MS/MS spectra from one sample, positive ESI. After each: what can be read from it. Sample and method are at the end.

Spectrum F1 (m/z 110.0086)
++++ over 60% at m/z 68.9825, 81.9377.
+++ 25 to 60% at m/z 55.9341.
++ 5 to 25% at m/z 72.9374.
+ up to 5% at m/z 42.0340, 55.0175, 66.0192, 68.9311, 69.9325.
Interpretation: Likely inorganic or metal-containing ion. (p = 0.80).

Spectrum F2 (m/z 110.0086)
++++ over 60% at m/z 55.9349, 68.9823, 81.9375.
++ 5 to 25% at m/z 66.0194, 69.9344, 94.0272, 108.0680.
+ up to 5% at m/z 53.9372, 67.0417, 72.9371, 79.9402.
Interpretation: Likely inorganic or metal-containing ion. (p = 0.80).

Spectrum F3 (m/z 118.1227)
++++ over 60% at m/z 58.0655 [C3H8N+ (loss of C3H8O)], 59.0733.
+++ 25 to 60% at m/z 44.0500 [C2H6N+ (loss of C4H10O)], 72.0809 [C4H10N+ (loss of C2H6O)], 72.9375, 100.1116 [C6H14N+ (loss of H2O)].
++ 5 to 25% at m/z 45.0345, 55.9349, 59.9301, 67.9351, 68.9421, 71.9294, 74.0970 [C4H12N+ (loss of C2H4O)], 118.1230 [C6H16NO+ precursor].
Interpretation: Likely N,N-Diethylethanolamine, CCN(CC)CCO (C6H15NO, [M+H]+). Class: Organonitrogen compounds. (p = 0.79).
Candidates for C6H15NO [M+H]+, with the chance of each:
- N,N-Diethylethanolamine, CCN(CC)CCO, p=0.79
- other, p=0.21

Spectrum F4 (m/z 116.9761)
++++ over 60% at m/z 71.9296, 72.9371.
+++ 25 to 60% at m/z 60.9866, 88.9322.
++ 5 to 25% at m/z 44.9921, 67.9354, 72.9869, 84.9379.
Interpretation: Likely inorganic or metal-containing ion. (p = 0.80).

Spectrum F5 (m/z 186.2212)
++++ over 60% at m/z 130.1586 [C8H20N+ (loss of C4H8)], 186.2205 [C12H28N+ precursor].
+++ 25 to 60% at m/z 74.0969 [C4H12N+].
++ 5 to 25% at m/z 55.0030, 55.9350, 57.0698 [C4H9+], 68.9439, 70.9811, 72.9369, 97.9672, 128.1418.
Interpretation: Tentative composition C12H28N+. This spectrum alone may not be enough to confirm it. (p = 0.72).

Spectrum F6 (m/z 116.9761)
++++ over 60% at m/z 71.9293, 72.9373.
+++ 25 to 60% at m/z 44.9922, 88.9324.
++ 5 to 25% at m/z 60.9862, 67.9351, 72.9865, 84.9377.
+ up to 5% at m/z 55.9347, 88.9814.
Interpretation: Likely inorganic or metal-containing ion. (p = 0.80).

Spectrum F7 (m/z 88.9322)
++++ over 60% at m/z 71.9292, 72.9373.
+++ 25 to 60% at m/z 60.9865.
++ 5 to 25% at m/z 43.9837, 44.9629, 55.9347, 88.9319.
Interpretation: Likely inorganic or metal-containing ion. (p = 0.80).

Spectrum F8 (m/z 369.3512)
++++ over 60% at m/z 81.0698 [C6H9+], 135.1156 [C10H15+], 147.1172 [C11H15+], 161.1317 [C12H17+], 369.3498 [C27H45+ precursor].
+++ 25 to 60% at m/z 95.0858 [C7H11+], 133.1030, 149.1329 [C11H17+], 163.1486 [C12H19+], 175.1474 [C13H19+], 177.1606, 187.1443, 203.1795 [C15H23+], 350.8267.
Interpretation: Tentatively Cholesterol, CC(C)CCCC(C)C1CCC2C3CC=C4CC(O)CCC4(C)C3CCC12C or a related isomer (C27H46O, [M+H-H2O]+). Class: Steroids and steroid derivatives. (p = 0.56).
Candidates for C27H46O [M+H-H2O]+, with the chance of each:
- Cholesterol, CC(C)CCCC(C)C1CCC2C3CC=C4CC(O)CCC4(C)C3CCC12C, p=0.22
- 5alpha-cholest-7-en-3beta-ol, CC(C)CCCC(C)C1CCC2C3=CCC4CC(O)CCC4(C)C3CCC21C, p=0.09
- CC(C)CCCC(C)C1CCC2C3C(CCC12C)C1(C)CCC(O)CC12CC32, p=0.07
- CCCCCCC(C)C1CCC2C3CC=C4CC(O)CCC4(C)C3CCC12C, p=0.07
- CC(C)CCCC(C)C1CCC2(C)C1CCC1C2CC=C2CC(O)CCC21C, p=0.05
- other, p=0.50

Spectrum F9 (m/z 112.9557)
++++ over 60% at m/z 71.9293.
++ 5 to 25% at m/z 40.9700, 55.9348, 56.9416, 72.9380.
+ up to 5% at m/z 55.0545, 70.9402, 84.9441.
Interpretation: Likely inorganic or metal-containing ion. (p = 0.80).

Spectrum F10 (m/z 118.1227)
++++ over 60% at m/z 59.0732.
+++ 25 to 60% at m/z 45.0338 [C2H5O+ (loss of C4H11N)], 58.0652 [C3H8N+ (loss of C3H8O)].
++ 5 to 25% at m/z 44.0499 [C2H6N+ (loss of C4H10O)], 67.9348, 71.9286, 72.0809 [C4H10N+ (loss of C2H6O)], 72.9350, 74.0968 [C4H12N+ (loss of C2H4O)], 100.1111 [C6H14N+ (loss of H2O)], 118.1225 [C6H16NO+ precursor].
+ up to 5% at m/z 42.0339, 89.9396.
Interpretation: Likely N,N-Diethylethanolamine, CCN(CC)CCO (C6H15NO, [M+H]+). Class: Organonitrogen compounds. (p = 0.79).
Candidates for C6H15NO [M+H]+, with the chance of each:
- N,N-Diethylethanolamine, CCN(CC)CCO, p=0.79
- other, p=0.21

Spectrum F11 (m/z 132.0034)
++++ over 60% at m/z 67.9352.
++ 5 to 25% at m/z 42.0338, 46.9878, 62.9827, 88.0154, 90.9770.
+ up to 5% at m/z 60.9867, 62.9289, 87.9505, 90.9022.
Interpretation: Likely inorganic or metal-containing ion. (p = 0.80).

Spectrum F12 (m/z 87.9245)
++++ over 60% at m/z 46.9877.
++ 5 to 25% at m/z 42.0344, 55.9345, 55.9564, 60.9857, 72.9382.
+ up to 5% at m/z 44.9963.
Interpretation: Likely inorganic or metal-containing ion. (p = 0.80).

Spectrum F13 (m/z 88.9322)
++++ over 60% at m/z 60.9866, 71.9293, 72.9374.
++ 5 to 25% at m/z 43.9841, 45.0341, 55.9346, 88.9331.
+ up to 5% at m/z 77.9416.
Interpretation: Likely inorganic or metal-containing ion. (p = 0.80).

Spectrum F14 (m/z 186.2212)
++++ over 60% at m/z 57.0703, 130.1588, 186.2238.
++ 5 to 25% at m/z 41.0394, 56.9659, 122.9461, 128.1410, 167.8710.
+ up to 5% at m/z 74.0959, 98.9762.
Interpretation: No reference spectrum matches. Formula candidates: C12H28N+ (score 0.81, explains 50%). Top candidate: [M+H]+ of C12H27N. If C12H28N+: main product ions: 130.1588 C8H20N+, 74.0959 C4H12N+, 57.0703 C4H9+, 41.0394 C3H5+. Mass differences fit C4H8 to 130.1588.

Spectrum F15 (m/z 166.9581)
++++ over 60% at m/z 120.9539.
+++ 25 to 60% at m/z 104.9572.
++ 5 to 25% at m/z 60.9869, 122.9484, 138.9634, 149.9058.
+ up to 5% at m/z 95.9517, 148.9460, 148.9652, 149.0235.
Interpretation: Likely inorganic or metal-containing ion. (p = 0.80).

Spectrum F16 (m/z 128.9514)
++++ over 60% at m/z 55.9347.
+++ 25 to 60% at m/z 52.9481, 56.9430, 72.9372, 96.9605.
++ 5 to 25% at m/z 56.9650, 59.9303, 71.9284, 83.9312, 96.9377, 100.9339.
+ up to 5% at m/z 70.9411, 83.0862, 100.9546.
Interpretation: Likely inorganic or metal-containing ion. (p = 0.80).

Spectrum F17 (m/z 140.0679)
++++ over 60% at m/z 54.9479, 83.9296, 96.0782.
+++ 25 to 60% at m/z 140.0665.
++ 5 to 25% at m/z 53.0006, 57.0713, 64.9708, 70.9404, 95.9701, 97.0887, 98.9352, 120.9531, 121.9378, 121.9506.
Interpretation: Tentative composition C5H11NNaO2+. This spectrum alone may not be enough to confirm it. Some main peaks are unassigned, so the spectrum may be mixed.

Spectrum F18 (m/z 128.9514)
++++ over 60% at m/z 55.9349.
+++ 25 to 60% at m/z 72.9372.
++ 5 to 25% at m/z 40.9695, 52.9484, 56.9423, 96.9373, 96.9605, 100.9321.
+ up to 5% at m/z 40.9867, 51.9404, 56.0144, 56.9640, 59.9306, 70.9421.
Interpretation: Likely inorganic or metal-containing ion. (p = 0.80).

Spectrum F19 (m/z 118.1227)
++++ over 60% at m/z 58.0657 [C3H8N+ (loss of C3H8O)], 59.0736.
+++ 25 to 60% at m/z 44.0500 [C2H6N+ (loss of C4H10O)], 72.0813 [C4H10N+ (loss of C2H6O)], 100.1118 [C6H14N+ (loss of H2O)].
++ 5 to 25% at m/z 45.0338 [C2H5O+ (loss of C4H11N)], 46.0663, 67.9356, 71.9288, 72.9372, 74.0970 [C4H12N+ (loss of C2H4O)], 118.1222 [C6H16NO+ precursor].
+ up to 5% at m/z 55.9348.
Interpretation: Likely N,N-Diethylethanolamine, CCN(CC)CCO (C6H15NO, [M+H]+). Class: Organonitrogen compounds. (p = 0.79).
Candidates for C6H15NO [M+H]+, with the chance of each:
- N,N-Diethylethanolamine, CCN(CC)CCO, p=0.79
- other, p=0.21

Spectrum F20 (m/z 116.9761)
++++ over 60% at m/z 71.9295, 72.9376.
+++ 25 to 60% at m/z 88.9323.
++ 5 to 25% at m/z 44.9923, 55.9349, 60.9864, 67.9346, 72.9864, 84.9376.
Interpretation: Likely inorganic or metal-containing ion. (p = 0.80).

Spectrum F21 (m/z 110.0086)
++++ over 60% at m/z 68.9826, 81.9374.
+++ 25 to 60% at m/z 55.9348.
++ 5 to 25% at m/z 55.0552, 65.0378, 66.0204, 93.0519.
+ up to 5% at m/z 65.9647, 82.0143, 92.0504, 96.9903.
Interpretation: Likely inorganic or metal-containing ion. (p = 0.80).

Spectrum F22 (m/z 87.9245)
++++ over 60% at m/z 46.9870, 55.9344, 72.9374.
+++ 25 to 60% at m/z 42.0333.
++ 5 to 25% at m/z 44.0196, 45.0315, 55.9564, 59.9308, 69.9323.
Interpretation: Likely inorganic or metal-containing ion. (p = 0.80).

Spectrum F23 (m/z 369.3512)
++++ over 60% at m/z 147.1171 [C11H15+], 369.3497 [C27H45+ precursor].
+++ 25 to 60% at m/z 71.0849 [C5H11+], 83.0832, 95.0848 [C7H11+], 135.1175 [C10H15+], 161.1322 [C12H17+].
++ 5 to 25% at m/z 81.0700 [C6H9+], 109.0994, 149.1300, 159.1149, 203.1798 [C15H23+], 215.1792 [C16H23+], 287.2704.
Interpretation: Tentatively 5-beta-cholestan-3-beta,6-beta-diol, CC(C)CCCC(C)C1CCC2C3CC(O)C4CC(O)CCC4(C)C3CCC12C or a related isomer (C27H48O2, [M+H-2H2O]+). Class: Steroids and steroid derivatives. (p = 0.65).

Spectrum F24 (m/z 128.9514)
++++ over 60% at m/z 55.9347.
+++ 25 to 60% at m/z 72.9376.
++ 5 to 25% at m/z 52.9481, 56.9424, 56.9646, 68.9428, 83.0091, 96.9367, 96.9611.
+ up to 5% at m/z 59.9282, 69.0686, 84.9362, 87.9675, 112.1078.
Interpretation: Likely inorganic or metal-containing ion. (p = 0.80).

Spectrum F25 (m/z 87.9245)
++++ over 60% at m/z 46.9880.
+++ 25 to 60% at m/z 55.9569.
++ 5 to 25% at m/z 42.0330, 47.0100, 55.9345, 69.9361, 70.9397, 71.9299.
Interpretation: Likely inorganic or metal-containing ion. (p = 0.80).

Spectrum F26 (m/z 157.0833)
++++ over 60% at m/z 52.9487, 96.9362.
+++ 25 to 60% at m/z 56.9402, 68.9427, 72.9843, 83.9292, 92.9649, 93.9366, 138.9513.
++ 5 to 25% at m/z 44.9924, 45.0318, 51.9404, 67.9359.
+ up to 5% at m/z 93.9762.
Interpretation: Likely inorganic or metal-containing ion. (p = 0.80).

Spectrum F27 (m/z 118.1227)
++++ over 60% at m/z 58.0656 [C3H8N+ (loss of C3H8O)], 59.0732.
+++ 25 to 60% at m/z 44.0500 [C2H6N+ (loss of C4H10O)], 72.0808 [C4H10N+ (loss of C2H6O)], 72.9371.
++ 5 to 25% at m/z 45.0340 [C2H5O+ (loss of C4H11N)], 46.0655 [C2H8N+ (loss of C4H8O)], 55.9351, 62.9815, 71.9294, 74.0961 [C4H12N+ (loss of C2H4O)], 89.9378, 100.1122 [C6H14N+ (loss of H2O)], 118.1230 [C6H16NO+ precursor].
Interpretation: Likely N,N-Diethylethanolamine, CCN(CC)CCO (C6H15NO, [M+H]+). Class: Organonitrogen compounds. (p = 0.83).
Candidates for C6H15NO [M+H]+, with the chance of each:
- N,N-Diethylethanolamine, CCN(CC)CCO, p=0.83
- other, p=0.17

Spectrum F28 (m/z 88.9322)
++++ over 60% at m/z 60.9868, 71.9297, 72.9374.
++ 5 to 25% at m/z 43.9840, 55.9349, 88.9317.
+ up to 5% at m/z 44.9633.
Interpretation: Likely inorganic or metal-containing ion. (p = 0.80).

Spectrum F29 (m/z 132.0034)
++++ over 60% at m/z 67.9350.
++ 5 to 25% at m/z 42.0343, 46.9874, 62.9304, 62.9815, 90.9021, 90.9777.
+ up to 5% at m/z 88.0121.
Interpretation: Likely inorganic or metal-containing ion. (p = 0.80).

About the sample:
Sample origin: Homo sapiens
Acquired on: 6545 Q-TOF LC/MS
Dataset: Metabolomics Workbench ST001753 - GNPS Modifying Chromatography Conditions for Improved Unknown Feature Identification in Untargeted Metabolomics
